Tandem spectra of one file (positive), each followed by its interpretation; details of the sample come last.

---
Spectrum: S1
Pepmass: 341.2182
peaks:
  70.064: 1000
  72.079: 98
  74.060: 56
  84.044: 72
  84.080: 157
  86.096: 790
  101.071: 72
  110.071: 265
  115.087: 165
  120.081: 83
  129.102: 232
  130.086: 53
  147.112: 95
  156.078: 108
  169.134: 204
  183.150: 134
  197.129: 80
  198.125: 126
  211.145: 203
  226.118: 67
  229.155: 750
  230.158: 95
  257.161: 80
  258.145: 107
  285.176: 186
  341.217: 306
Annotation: Ion C16H29N4O4+, likely [M+H]+ of C16H28N4O4; structure open. Retention 1.8 min.
Annotated peaks: 74.060 C3H8NO+ | 84.044 C4H6NO+ | 84.080 C5H10N+ | 86.096 C5H12N+ | 101.071 C4H9N2O+ | 110.071 C5H8N3+ | 115.087 C5H11N2O+ | 129.102 C6H13N2O+ | 130.086 C6H12NO2+ | 147.112 C6H15N2O2+ | 169.134 C9H17N2O+ | 197.129 C10H17N2O2+ | 211.145 C11H19N2O2+ | 226.118 C10H16N3O3+ | 229.155 C11H21N2O3+ | 257.161 C11H21N4O3+ loss of C5H8O | 258.145 C11H20N3O4+ loss of C5H9N | 341.217 precursor

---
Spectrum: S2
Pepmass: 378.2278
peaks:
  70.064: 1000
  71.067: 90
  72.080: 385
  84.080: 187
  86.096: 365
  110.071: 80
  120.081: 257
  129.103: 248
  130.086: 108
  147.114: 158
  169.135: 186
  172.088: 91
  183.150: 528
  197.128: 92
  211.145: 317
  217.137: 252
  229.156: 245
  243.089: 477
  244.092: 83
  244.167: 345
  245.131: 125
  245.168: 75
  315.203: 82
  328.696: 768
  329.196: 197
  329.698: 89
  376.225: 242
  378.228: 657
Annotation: Small ions: 130.086 C6H12NO2+, 129.103 C6H13N2O+, 110.071 C5H8N3+, 84.080 C5H10N+. Commonly read as 84.080 (lysine or pipecolate immonium), though other structures fit. No confident formula. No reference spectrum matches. Retention 3.7 min.

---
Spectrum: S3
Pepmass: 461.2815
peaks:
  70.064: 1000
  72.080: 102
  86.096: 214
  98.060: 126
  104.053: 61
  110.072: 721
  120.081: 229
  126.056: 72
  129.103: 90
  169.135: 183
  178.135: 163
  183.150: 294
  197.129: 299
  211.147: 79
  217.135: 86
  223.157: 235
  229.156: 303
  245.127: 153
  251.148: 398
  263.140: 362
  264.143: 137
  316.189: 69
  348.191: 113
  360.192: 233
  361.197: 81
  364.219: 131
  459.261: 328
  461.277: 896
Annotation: Small ions: 129.103 C6H13N2O+, 126.056 C6H8NO2+, 98.060 C5H8NO+, 86.096 C5H12N+, 72.080 C4H10N+. Commonly read as 86.096 (leucine or isoleucine immonium), though other structures fit. No confident formula. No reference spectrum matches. Retention 4.2 min.

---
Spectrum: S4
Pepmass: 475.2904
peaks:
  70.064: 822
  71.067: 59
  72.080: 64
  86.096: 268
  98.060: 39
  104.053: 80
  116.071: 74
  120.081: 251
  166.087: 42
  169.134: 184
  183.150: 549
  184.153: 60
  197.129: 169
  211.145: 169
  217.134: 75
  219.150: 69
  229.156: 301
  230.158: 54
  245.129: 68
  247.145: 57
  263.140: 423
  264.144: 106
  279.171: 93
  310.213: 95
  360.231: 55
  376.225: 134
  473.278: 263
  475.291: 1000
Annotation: Ion C25H39N4O5+, likely [M+H]+ of C25H38N4O5; structure open. Retention 5.2 min.

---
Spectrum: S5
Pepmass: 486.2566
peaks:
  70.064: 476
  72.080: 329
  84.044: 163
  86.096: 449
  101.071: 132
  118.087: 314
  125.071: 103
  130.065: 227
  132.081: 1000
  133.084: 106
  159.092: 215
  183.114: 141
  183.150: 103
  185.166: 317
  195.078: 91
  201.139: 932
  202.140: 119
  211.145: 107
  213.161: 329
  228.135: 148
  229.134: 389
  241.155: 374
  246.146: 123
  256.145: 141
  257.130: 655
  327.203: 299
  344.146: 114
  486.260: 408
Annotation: Small ions: 159.092 C10H11N2+, 132.081 C9H10N+, 130.065 C9H8N+, 125.071 C6H9N2O+, 118.087 C5H12NO2+, 101.071 C4H9N2O+, 86.096 C5H12N+, 84.044 C4H6NO+. Commonly read as 159.092 (tryptophan immonium), 130.065 (indole methylene), 86.096 (leucine or isoleucine immonium), though other structures fit. No confident formula. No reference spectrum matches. Retention 5.8 min.

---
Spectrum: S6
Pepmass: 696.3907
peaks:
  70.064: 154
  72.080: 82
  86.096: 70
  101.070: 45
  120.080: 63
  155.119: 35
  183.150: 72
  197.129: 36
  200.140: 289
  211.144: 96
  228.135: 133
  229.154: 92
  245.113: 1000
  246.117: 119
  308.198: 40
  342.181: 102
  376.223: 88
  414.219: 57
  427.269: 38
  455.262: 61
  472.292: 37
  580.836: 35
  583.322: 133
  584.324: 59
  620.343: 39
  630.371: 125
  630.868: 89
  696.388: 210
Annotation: Ion formula probably C32H54N7O10+. This scan alone may not settle the call. Retention 7.5 min.
Annotated peaks: 72.080 C4H10N+ | 86.096 C5H12N+ | 101.070 C4H9N2O+ | 200.140 C9H18N3O2+ | 211.144 C11H19N2O2+ | 228.135 C10H18N3O3+ | 229.154 C11H21N2O3+ | 245.113 C10H17N2O5+ | 342.181 C19H24N3O3+ | 414.219 C14H32N5O9+ | 630.371 C29H52N5O10+ loss of C3H2N2 | 696.388 precursor

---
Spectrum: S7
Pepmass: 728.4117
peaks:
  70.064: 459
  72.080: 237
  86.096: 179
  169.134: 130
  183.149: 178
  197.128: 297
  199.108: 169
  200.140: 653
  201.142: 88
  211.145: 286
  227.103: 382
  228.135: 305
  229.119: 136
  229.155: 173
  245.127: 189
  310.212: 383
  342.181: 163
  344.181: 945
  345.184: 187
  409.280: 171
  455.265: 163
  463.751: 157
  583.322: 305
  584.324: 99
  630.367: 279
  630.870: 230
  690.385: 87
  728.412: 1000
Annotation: Small ions: 169.134 C9H17N2O+. No confident formula. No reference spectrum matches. Retention 7.8 min.

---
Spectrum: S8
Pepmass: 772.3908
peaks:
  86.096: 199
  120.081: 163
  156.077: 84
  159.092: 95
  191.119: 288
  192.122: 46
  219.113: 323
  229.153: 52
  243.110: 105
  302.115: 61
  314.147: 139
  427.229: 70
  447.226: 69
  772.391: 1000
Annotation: Small ions: 159.092 C10H11N2+, 156.077 C6H10N3O2+, 86.096 C5H12N+. Commonly read as 159.092 (tryptophan immonium), 86.096 (leucine or isoleucine immonium), though other structures fit. No confident formula. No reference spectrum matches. Retention 8.9 min.

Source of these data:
Organism or sample type: Burkholderia
MS platform: impact
Time: 24 h
Extract: solid-phase extraction
Strain: Burkholderia thailandensis E264
Medium: LB
Data set: Burkholderia trimethoprim LB
Accession: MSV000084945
